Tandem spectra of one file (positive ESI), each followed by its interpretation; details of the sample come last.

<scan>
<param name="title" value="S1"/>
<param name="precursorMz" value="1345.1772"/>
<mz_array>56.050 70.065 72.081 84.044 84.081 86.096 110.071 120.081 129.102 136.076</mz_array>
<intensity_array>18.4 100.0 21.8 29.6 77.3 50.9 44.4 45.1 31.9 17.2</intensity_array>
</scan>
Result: Small ions: 136.076 C8H10NO+, 129.102 C6H13N2O+, 120.081 C8H10N+, 110.071 C5H8N3+, 86.096 C5H12N+, 84.081 C5H10N+, 84.044 C4H6NO+, 72.081 C4H10N+, 70.065 C4H8N+, 56.050 C3H6N+. Often a marker: 136.076 (tyrosine immonium), 120.081 (phenylalanine immonium), 110.071 (histidine immonium); isomers are possible. Formula: undetermined. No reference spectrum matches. tR 4.9 min.

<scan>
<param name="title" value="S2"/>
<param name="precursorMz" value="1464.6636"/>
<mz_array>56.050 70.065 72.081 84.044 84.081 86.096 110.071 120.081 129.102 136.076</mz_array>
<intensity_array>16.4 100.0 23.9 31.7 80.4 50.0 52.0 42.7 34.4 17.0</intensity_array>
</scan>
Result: Small ions: 136.076 C8H10NO+, 129.102 C6H13N2O+, 120.081 C8H10N+, 110.071 C5H8N3+, 86.096 C5H12N+, 84.081 C5H10N+, 84.044 C4H6NO+, 72.081 C4H10N+, 70.065 C4H8N+, 56.050 C3H6N+. Often a marker: 136.076 (tyrosine immonium), 120.081 (phenylalanine immonium), 110.071 (histidine immonium); isomers are possible. Formula: undetermined. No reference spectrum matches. tR 4.9 min.

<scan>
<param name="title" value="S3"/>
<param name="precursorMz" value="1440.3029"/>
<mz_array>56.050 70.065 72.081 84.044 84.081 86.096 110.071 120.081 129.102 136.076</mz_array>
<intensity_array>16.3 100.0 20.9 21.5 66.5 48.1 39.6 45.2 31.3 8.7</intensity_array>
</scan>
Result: Small ions: 136.076 C8H10NO+, 129.102 C6H13N2O+, 120.081 C8H10N+, 110.071 C5H8N3+, 86.096 C5H12N+, 84.081 C5H10N+, 84.044 C4H6NO+, 72.081 C4H10N+, 70.065 C4H8N+, 56.050 C3H6N+. Often a marker: 120.081 (phenylalanine immonium), 110.071 (histidine immonium), 86.096 (leucine or isoleucine immonium); isomers are possible. Formula: undetermined. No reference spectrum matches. tR 5.0 min.

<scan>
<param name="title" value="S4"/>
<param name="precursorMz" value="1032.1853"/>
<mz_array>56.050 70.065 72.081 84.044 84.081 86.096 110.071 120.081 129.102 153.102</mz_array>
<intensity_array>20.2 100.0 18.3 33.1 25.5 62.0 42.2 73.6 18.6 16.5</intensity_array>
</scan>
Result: Small ions: 153.102 C8H13N2O+, 129.102 C6H13N2O+, 120.081 C8H10N+, 110.071 C5H8N3+, 86.096 C5H12N+, 84.081 C5H10N+, 84.044 C4H6NO+, 72.081 C4H10N+, 70.065 C4H8N+, 56.050 C3H6N+. Often a marker: 120.081 (phenylalanine immonium), 110.071 (histidine immonium), 86.096 (leucine or isoleucine immonium); isomers are possible. Formula: undetermined. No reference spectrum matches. tR 5.0 min.

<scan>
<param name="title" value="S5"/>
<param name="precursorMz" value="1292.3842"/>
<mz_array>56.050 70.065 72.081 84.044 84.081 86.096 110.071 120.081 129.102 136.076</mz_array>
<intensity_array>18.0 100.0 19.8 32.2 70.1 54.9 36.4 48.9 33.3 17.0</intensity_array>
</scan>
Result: Small ions: 136.076 C8H10NO+, 129.102 C6H13N2O+, 120.081 C8H10N+, 110.071 C5H8N3+, 86.096 C5H12N+, 84.081 C5H10N+, 84.044 C4H6NO+, 72.081 C4H10N+, 70.065 C4H8N+, 56.050 C3H6N+. Often a marker: 136.076 (tyrosine immonium), 120.081 (phenylalanine immonium), 110.071 (histidine immonium); isomers are possible. Formula: undetermined. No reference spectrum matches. tR 5.0 min.

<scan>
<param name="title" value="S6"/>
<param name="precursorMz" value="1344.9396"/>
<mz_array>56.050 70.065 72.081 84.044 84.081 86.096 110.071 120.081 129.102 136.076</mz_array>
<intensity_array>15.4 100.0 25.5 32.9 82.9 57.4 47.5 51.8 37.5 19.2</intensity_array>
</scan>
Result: Small ions: 136.076 C8H10NO+, 129.102 C6H13N2O+, 120.081 C8H10N+, 110.071 C5H8N3+, 86.096 C5H12N+, 84.081 C5H10N+, 84.044 C4H6NO+, 72.081 C4H10N+, 70.065 C4H8N+, 56.050 C3H6N+. Often a marker: 136.076 (tyrosine immonium), 120.081 (phenylalanine immonium), 110.071 (histidine immonium); isomers are possible. Formula: undetermined. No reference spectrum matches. tR 4.9 min.

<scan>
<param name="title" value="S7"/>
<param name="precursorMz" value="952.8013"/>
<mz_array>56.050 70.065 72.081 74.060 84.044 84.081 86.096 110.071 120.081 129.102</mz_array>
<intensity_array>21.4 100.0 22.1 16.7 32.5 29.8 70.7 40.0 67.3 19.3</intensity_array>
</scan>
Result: Small ions: 129.102 C6H13N2O+, 120.081 C8H10N+, 110.071 C5H8N3+, 86.096 C5H12N+, 84.081 C5H10N+, 84.044 C4H6NO+, 74.060 C3H8NO+, 72.081 C4H10N+, 70.065 C4H8N+, 56.050 C3H6N+. Often a marker: 120.081 (phenylalanine immonium), 110.071 (histidine immonium), 86.096 (leucine or isoleucine immonium); isomers are possible. Formula: undetermined. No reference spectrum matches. tR 5.0 min.

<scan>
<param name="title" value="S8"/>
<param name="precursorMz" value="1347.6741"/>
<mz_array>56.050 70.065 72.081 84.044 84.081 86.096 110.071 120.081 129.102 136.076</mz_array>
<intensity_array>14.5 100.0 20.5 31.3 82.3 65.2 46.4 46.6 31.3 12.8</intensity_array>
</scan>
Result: Tentative composition C60H95N14O21+. Another ion of the same compound would help confirm this. Confidence 0.66. tR 4.9 min.
Assigned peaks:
- 56.050 = C3H6N+
- 70.065 = C4H8N+
- 72.081 = C4H10N+
- 84.044 = C4H6NO+
- 84.081 = C5H10N+
- 86.096 = C5H12N+
- 110.071 = C5H8N3+
- 120.081 = C8H10N+
- 129.102 = C6H13N2O+
- 136.076 = C8H10NO+

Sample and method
Organism: Mus musculus
Acquired on: Q Exactive
Genotype: Baat knockout
Material: kidney
Extract: 70% methanol
Project: BAAT knockout mouse metabolome
